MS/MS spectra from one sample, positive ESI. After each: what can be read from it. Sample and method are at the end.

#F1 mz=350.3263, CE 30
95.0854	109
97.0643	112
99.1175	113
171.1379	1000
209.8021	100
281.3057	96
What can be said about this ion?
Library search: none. No formula scored well. Fragments with one fitting formula: 97.0643 C6H9O+, 95.0854 C7H11+. The spectrum may be mixed. tR 2.7 min.

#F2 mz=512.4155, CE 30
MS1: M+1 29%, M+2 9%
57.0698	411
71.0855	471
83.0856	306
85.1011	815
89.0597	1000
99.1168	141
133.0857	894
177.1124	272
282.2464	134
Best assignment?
Tentatively Dodecylheptaglycol, CCCCCCCCCCCCOCCOCCOCCOCCOCCOCCOCCO or a related isomer (C26H54O8, [M+NH4]+). Class: Organooxygen compounds. (p = 0.52). tR 2.7 min.
Chance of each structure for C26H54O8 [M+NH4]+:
Dodecylheptaglycol, CCCCCCCCCCCCOCCOCCOCCOCCOCCOCCOCCO 52%
something else 48%
Assigned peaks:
57.0698: C4H9+
71.0855: C5H11+
83.0856: C6H11+
85.1011: C6H13+
89.0597: C4H9O2+
99.1168: C7H15+
133.0857: C6H13O3+
177.1124: C8H17O4+

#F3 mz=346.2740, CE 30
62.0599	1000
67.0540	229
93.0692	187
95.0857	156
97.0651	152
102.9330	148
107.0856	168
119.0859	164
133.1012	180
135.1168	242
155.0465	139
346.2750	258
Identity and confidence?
Likely the lipid NAE 20:5 (C22H35NO2, [M+H]+). (p = 0.78) The spectrum may be mixed. tR 2.7 min.
Assigned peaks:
62.0599: C2H8NO+
67.0540: C5H7+
93.0692: C7H9+
95.0857: C7H11+
97.0651: C6H9O+
107.0856: C8H11+
119.0859: C9H11+
133.1012: C10H13+
135.1168: C10H15+
346.2750: precursor

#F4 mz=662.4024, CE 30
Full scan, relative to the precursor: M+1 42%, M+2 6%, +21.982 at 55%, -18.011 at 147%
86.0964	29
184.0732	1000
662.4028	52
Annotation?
Ion C33H61NO10P+, likely [M+H]+ of C33H60NO10P; structure open. Class: Glycerophospholipids. (p = 0.90). tR 2.7 min.
Assigned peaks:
184.0732: C5H15NO4P+
662.4028: precursor

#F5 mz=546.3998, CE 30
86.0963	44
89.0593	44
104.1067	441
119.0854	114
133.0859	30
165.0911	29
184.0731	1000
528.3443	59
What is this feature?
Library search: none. No formula scored well. Fragments with one fitting formula: 119.0854 C9H11+, 104.1067 C5H14NO+. Often a marker: 104.1067 (choline); isomers are possible. The spectrum may be mixed. tR 2.7 min.

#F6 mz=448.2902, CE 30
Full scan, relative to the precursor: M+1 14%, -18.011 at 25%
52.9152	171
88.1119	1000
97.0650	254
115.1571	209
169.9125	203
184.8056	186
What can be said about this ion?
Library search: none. Ranked ion formulas (unconfirmed): C22H42NO8+ 0.36. Fragments with one fitting formula: 97.0650 C6H9O+, 88.1119 C5H14N+. tR 2.7 min.

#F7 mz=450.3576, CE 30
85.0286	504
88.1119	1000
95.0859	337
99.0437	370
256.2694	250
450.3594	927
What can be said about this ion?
Tentative composition C27H48NO4+. (p = 0.72) The spectrum may be mixed. tR 2.7 min.
Assigned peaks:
85.0286: C4H5O2+
88.1119: C5H14N+
95.0859: C7H11+
99.0437: C5H7O2+
450.3594: precursor

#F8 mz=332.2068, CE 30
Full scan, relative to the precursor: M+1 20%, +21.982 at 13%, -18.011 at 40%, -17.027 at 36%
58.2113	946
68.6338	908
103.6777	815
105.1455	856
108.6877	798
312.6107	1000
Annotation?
Tentative composition C16H30NO6+. This scan alone may not settle the call. Some main peaks are unassigned, so the spectrum may be mixed. tR 2.7 min.

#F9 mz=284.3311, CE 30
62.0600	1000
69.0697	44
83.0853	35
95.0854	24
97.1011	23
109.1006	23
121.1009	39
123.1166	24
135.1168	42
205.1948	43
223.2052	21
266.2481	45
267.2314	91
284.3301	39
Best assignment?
Tentative composition C19H42N+. This spectrum alone may not be enough to confirm it. Some main peaks are unassigned, so the spectrum may be mixed. The spectrum may be mixed. tR 2.7 min.

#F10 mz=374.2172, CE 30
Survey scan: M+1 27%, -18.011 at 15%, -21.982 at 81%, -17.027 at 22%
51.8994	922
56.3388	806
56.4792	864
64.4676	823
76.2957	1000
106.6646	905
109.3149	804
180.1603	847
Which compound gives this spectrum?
Tentative composition C18H32NO7+. This scan alone may not settle the call. Some main peaks are unassigned, so the spectrum may be mixed. tR 2.7 min.

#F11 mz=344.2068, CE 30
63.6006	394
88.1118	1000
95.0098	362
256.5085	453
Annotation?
Tentative composition C17H30NO6+. This ion alone may not settle the call. Some main peaks are unassigned, so the spectrum may be mixed. The spectrum may be mixed. tR 2.7 min.

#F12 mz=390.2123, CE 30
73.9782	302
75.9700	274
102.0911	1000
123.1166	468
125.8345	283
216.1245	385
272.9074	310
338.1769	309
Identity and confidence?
Tentative composition C18H32NO8+. This scan alone may not settle the call. The spectrum may be mixed. tR 2.7 min.

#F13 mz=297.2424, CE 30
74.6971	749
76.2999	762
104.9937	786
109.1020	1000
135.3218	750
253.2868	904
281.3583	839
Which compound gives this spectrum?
Ion formula C18H33O3+; adduct and structure open. This scan alone may not settle the call. Some main peaks are unassigned, so the spectrum may be mixed. The spectrum may be mixed. tR 2.7 min.

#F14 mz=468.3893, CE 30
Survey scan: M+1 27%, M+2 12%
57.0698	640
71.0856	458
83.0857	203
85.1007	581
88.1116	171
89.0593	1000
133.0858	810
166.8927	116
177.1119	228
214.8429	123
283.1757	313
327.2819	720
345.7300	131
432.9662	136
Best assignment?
Tentatively Hexaethylene glycol monododecyl ether, CCCCCCCCCCCCOCCOCCOCCOCCOCCOCCO or a related isomer (C24H50O7, [M+NH4]+). Class: Organooxygen compounds. (p = 0.53). tR 2.8 min.
Chance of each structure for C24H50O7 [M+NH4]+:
Hexaethylene glycol monododecyl ether, CCCCCCCCCCCCOCCOCCOCCOCCOCCOCCO 53%
something else 47%
Assigned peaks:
57.0698: C4H9+
71.0856: C5H11+
83.0857: C6H11+
85.1007: C6H13+

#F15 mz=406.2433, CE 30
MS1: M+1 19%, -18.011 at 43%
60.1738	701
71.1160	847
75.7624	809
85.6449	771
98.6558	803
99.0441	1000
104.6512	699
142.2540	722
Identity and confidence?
Tentative composition C19H36NO8+. This scan alone may not settle the call. Some main peaks are unassigned, so the spectrum may be mixed. tR 2.8 min.

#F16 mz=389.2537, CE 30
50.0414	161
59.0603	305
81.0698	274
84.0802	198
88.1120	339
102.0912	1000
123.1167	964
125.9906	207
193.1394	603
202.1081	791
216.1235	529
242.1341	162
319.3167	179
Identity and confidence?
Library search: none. No formula scored well. Fragments with one fitting formula: 123.1167 C9H15+, 102.0912 C5H12NO+, 88.1120 C5H14N+, 84.0802 C5H10N+, 81.0698 C6H9+, 59.0603 C2H7N2+. Often a marker: 84.0802 (lysine or pipecolate immonium); isomers are possible. The spectrum may be mixed. tR 2.8 min.

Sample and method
Organism or sample type: Caenorhabditis elegans
Instrument: Thermo Orbitrap ID-X Tribrid
Study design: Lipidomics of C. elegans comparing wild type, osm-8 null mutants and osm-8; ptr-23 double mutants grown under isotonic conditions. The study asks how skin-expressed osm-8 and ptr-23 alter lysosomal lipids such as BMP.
Sample: genotype: osm-8(dr170) ptr-23(dr180) double mutant; material: whole worms (day 1 adults); method: positive mode lipidomics, C18; medium: NGM plates with OP50, 51 mM NaCl; time: day 1 adult
Title: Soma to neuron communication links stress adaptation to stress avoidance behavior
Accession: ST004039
